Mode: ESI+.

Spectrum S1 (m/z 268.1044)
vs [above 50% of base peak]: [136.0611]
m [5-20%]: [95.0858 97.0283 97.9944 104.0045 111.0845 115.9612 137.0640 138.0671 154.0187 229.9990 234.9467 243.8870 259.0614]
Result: Mass differences fit C5H8O4 to 136.0611. Tentatively Adenosine, Nc1ncnc2c1ncn2C1OC(CO)C(O)C1O (C10H13N5O4, [M+H]+). A better scan would help confirm this. Observed at 9.8 min.
Candidates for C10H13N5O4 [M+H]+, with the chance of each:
0.58 Adenosine, Nc1ncnc2c1ncn2C1OC(CO)C(O)C1O
0.42 not listed

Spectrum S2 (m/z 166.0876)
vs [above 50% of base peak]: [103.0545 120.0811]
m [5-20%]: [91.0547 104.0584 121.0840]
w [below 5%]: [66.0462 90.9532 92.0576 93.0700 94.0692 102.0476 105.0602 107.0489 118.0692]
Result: Mass differences fit CH2O2 to 120.0811. Tentatively Phenylalanine, NC(Cc1ccccc1)C(=O)O (C9H11NO2, [M+H]+). Observed at 7.8 min.
Candidates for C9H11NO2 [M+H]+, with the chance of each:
0.51 Phenylalanine, NC(Cc1ccccc1)C(=O)O
0.49 not listed

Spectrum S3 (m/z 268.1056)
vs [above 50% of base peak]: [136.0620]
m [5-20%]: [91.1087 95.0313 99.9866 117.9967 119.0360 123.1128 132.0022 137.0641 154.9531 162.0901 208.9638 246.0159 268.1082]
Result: Mass differences fit C5H8O4 to 136.0620. No confident formula. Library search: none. Observed at 9.3 min.

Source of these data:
Organism: Pseudomonas aeruginosa
MS platform: maXis
Preparation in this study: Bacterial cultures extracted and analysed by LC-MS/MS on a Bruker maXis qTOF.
This injection: strain: PAO1 phzF2 transposon mutant; genotype: phzF2 transposon insertion mutant; treatment: Pseudomonas quinolone signal
Data set: Paeruginosa PAO1 - PhzF2 metabolomics
MassIVE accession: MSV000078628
